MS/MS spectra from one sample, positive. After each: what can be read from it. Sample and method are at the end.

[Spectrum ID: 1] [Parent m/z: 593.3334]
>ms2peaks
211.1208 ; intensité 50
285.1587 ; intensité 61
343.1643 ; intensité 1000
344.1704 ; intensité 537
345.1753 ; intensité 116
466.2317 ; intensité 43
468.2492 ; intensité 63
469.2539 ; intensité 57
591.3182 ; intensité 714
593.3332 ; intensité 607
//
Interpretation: Likely formula C33H44N4O6 ([M+H]+, ion C33H45N4O6+). Likely class: Tetrapyrroles and derivatives. (p = 0.85). Retention time: 3.8 min.
Candidates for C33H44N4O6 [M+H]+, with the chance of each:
CCC1=C(C)C(=O)NC1CC1=NC(=Cc2[nH]c(CC3NC(=O)C(CC)C3C)c(C)c2CCC(=O)O)C(CCC(=O)O)=C1C (in silico), p=12%
CCC=C(C)C(Cc1[nH]c(C=C2N=C(CC3NC(=O)C(C)=C3CC)C(C)=C2CCC(=O)O)c(CCC(=O)O)c1C)NC=O, p=4%
not listed, p=84%
Peak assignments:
285.1587 = C17H21N2O2+
343.1643 = C19H23N2O4+
466.2317 = C26H32N3O5+
468.2492 = C26H34N3O5+
593.3332 = C33H45N4O6+ precursor

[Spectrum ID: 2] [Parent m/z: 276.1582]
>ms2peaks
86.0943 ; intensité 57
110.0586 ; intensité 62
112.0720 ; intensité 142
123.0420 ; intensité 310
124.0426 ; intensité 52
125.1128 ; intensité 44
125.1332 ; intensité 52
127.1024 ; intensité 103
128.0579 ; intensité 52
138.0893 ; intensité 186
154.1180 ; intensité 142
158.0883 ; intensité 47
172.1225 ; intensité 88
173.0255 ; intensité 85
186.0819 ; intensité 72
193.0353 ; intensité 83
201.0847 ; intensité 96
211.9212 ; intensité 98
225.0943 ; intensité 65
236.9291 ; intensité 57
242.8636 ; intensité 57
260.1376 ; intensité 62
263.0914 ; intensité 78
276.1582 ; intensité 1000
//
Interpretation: Best ion formula, uncertain: C16H22NO3+. Retention time: 3.7 min.

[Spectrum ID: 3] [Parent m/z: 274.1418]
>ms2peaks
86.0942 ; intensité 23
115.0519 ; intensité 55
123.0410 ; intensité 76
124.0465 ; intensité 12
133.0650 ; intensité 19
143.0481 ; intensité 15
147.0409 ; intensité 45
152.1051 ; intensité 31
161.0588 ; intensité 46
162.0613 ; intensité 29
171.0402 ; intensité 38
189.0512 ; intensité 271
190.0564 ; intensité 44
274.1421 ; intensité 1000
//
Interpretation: Ion formula C16H20NO3+; adduct and structure open. A better scan would help confirm this. Retention time: 3.8 min.

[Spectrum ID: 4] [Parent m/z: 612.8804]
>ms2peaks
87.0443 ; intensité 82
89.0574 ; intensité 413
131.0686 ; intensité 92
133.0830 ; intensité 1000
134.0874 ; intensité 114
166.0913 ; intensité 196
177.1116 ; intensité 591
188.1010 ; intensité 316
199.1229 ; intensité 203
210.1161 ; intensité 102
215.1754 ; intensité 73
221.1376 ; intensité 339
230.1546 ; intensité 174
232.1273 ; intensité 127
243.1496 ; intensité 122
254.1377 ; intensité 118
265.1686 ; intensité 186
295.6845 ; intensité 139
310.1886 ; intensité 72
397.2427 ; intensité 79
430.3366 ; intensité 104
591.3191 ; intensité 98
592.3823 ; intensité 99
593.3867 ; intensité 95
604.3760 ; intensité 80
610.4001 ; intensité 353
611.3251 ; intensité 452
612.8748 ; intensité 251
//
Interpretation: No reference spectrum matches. Formula: undetermined. Low-mass fragments fit 87.0443 C4H7O2+. Retention time: 3.6 min.

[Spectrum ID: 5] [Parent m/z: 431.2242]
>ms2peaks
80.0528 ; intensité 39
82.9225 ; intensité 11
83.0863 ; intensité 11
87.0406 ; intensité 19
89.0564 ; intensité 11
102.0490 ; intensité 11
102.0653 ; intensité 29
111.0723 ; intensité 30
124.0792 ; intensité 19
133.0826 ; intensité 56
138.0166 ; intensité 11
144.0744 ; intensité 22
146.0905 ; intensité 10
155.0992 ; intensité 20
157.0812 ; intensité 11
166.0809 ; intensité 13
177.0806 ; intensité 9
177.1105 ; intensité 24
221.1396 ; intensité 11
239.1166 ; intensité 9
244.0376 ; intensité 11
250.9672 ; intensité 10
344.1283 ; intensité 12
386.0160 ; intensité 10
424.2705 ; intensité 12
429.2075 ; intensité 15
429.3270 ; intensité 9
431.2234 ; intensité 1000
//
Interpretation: Best ion formula, uncertain: C19H36NaO9+. Another ion of the same compound would help confirm this. Retention time: 3.6 min.

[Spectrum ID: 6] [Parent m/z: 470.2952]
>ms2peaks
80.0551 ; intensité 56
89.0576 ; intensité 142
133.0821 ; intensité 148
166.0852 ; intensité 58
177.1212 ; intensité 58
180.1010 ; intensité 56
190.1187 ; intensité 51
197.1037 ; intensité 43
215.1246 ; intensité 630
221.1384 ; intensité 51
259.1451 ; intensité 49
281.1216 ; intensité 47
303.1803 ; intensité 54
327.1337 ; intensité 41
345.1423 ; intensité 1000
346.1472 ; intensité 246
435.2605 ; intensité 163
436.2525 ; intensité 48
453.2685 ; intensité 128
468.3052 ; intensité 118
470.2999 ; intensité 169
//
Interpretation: Ion formula C21H44NO10+; adduct and structure open. A better scan would help confirm this. Some main peaks are unassigned, so the spectrum may be mixed. Retention time: 3.7 min.

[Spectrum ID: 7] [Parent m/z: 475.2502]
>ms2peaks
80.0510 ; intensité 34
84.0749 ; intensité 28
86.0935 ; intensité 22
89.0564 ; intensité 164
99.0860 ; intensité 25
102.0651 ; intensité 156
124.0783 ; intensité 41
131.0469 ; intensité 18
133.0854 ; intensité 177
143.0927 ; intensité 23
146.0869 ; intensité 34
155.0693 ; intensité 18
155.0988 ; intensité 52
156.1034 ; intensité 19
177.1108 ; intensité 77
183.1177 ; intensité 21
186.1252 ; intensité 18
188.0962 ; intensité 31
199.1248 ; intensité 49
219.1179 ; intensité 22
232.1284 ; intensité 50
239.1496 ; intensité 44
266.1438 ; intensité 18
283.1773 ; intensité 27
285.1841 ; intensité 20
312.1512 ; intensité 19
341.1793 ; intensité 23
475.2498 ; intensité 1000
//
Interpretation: Best ion formula, uncertain: C21H40NaO10+. Another ion of the same compound would help confirm this. Retention time: 3.7 min.

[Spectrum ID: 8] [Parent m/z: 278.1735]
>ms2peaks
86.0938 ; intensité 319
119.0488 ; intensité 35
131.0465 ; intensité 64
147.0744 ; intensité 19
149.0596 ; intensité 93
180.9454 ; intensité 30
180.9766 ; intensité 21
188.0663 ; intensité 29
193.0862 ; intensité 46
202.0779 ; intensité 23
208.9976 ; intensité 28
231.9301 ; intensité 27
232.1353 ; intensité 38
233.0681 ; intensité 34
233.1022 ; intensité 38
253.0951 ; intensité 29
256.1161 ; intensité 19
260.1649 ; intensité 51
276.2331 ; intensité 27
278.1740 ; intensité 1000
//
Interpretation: Ion formula C16H24NO3+; adduct and structure open. A better scan would help confirm this. Retention time: 3.9 min.

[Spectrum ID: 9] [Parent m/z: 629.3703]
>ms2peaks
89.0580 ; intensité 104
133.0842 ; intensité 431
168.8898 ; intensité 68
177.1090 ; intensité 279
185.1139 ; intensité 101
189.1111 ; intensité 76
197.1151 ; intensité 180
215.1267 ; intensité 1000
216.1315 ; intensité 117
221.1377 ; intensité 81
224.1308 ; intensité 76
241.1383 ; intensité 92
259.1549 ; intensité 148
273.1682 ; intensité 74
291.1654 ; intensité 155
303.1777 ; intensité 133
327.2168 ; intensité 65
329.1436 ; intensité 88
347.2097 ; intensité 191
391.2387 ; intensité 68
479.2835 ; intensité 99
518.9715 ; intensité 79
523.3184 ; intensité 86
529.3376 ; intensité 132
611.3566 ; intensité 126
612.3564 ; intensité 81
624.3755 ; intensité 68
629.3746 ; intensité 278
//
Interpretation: Best ion formula, uncertain: C29H57O14+. A better scan would help confirm this. Retention time: 3.9 min.

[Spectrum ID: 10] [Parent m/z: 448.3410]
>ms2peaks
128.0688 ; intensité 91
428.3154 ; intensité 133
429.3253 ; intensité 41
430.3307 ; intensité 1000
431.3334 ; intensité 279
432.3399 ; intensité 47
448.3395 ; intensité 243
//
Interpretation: Ion formula C27H46NO4+; adduct and structure open. A better scan would help confirm this. (p = 0.94). Retention time: 3.6 min.
Peak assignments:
430.3307 = C27H44NO3+ (loss of H2O)
448.3395 = C27H46NO4+ precursor

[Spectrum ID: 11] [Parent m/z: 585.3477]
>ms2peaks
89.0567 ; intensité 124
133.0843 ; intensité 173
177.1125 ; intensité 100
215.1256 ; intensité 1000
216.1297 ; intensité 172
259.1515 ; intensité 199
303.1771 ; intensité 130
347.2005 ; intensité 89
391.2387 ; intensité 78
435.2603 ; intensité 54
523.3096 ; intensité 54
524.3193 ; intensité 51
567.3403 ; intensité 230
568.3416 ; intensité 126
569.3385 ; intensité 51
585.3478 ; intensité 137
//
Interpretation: Best ion formula, uncertain: C27H53O13+. A better scan would help confirm this. Retention time: 3.9 min.

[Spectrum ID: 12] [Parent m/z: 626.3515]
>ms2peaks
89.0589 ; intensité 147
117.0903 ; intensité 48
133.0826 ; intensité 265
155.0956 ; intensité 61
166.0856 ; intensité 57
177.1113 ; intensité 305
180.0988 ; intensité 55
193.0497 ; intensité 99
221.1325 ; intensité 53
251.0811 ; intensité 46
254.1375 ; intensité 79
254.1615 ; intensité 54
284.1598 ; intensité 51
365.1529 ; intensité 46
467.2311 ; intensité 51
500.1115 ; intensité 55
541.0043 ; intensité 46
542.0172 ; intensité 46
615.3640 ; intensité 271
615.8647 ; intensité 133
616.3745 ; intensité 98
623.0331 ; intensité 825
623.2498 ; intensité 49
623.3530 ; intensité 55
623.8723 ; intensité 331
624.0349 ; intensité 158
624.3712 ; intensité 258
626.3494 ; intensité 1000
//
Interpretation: Best ion formula, uncertain: C30H53NNaO11+. Another ion of the same compound would help confirm this. Some main peaks are unassigned, so the spectrum may be mixed. Retention time: 3.6 min.

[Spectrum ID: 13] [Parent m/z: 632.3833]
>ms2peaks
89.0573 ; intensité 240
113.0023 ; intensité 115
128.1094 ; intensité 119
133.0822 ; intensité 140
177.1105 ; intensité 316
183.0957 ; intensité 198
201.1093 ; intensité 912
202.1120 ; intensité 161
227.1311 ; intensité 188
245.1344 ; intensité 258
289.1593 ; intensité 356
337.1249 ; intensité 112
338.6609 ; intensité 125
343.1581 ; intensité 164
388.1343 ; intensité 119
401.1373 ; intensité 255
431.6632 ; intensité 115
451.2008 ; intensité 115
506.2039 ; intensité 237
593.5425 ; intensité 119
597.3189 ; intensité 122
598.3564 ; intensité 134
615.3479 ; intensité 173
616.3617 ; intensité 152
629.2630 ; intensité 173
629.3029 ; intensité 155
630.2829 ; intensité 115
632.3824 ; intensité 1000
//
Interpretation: Ion formula C28H58NO14+; adduct and structure open. A better scan would help confirm this. Retention time: 3.7 min.

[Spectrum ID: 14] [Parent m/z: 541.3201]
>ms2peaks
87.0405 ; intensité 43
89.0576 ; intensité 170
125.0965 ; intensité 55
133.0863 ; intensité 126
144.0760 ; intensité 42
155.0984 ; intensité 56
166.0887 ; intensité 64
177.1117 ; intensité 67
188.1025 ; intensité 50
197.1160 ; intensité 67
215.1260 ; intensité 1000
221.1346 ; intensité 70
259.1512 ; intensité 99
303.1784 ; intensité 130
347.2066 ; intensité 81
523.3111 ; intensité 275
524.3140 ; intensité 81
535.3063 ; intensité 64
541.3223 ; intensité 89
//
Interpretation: Best ion formula, uncertain: C25H49O12+. (p = 0.71). Retention time: 3.8 min.
Candidates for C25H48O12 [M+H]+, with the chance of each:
O=C(O)CCCCCCCC(=O)OCCOCCOCCOCCOCCOCCOCCOCCO (in silico), p=17%
not listed, p=83%
Peak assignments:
125.0965 = C8H13O+
133.0863 = C6H13O3+
177.1117 = C8H17O4+
197.1160 = C11H17O3+
215.1260 = C11H19O4+
303.1784 = C15H27O6+
347.2066 = C17H31O7+
523.3111 = C25H47O11+ (loss of H2O)
541.3223 = C25H49O12+ precursor

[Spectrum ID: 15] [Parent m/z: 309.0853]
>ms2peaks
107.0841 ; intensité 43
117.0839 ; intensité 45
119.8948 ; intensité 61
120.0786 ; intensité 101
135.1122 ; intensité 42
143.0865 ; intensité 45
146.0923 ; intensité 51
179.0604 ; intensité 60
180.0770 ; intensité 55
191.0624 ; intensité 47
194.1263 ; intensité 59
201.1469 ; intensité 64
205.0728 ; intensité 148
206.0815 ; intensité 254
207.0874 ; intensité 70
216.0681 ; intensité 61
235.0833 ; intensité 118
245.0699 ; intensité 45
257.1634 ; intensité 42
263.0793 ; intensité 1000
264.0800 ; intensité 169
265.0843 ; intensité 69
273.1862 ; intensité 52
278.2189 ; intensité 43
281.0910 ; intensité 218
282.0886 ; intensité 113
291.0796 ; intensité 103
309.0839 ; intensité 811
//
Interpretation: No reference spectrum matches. Formula candidates: C17H13N2O4+ 0.30; C11H18ClN2O6+ 0.14. Losses from the precursor: CO to 281.0910, CH2O2 to 263.0793, C2H2O3 to 235.0833. Retention time: 3.6 min.

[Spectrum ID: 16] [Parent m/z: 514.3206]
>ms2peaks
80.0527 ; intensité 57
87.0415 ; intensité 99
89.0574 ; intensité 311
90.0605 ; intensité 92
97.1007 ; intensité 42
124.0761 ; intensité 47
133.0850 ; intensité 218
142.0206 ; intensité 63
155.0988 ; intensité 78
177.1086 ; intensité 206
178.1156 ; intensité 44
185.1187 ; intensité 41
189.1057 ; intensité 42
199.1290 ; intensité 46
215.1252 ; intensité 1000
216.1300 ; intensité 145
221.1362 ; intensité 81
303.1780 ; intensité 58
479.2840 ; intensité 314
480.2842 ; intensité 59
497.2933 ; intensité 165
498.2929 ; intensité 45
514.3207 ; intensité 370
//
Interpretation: Best ion formula, uncertain: C23H48NO11+. A better scan would help confirm this. Some main peaks are unassigned, so the spectrum may be mixed. Retention time: 3.8 min.

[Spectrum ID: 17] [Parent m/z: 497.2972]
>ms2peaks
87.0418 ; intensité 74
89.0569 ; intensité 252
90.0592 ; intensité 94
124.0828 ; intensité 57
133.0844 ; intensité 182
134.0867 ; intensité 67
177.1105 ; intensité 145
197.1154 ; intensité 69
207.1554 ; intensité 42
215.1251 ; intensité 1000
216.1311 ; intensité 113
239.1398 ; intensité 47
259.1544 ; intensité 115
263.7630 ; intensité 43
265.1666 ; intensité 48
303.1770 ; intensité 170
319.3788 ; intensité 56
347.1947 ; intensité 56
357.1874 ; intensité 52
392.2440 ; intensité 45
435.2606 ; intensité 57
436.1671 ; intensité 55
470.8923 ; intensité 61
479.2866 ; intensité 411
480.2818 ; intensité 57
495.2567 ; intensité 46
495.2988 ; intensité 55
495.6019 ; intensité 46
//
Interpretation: Best ion formula, uncertain: C23H45O11+. A better scan would help confirm this. Some main peaks are unassigned, so the spectrum may be mixed. Retention time: 3.8 min.

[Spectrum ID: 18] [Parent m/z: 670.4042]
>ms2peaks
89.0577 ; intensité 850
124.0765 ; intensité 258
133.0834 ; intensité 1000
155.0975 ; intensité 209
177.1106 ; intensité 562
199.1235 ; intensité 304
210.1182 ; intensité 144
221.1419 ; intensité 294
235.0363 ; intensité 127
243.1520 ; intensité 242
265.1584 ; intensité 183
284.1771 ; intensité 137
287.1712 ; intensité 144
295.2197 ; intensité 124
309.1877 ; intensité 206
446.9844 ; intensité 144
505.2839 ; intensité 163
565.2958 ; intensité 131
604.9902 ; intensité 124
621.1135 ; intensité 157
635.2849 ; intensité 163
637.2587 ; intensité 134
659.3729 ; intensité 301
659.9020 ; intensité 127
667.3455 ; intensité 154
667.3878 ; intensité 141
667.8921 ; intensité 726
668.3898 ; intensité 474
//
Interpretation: Best ion formula, uncertain: C31H60NO14+. A better scan would help confirm this. Some main peaks are unassigned, so the spectrum may be mixed. Retention time: 3.7 min.

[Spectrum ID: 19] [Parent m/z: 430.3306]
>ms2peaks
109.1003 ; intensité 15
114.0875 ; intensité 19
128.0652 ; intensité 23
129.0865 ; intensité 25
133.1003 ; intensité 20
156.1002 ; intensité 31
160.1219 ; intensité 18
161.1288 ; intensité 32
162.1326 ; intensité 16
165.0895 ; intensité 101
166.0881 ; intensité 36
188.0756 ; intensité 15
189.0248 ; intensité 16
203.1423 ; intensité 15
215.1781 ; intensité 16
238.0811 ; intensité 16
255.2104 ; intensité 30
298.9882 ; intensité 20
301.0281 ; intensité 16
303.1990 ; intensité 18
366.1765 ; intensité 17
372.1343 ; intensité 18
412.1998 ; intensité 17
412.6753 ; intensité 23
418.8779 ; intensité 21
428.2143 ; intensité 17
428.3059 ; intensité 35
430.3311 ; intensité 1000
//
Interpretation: Best ion formula, uncertain: C27H44NO3+. Retention time: 3.8 min.

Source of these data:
Species: Homo sapiens
MS platform: maXis
Study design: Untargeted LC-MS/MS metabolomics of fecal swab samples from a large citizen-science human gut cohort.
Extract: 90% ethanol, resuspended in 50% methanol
Material: feces
Clinical group: unhealthy (not otherwise specified)
Dataset: AmericanGut3K dataset
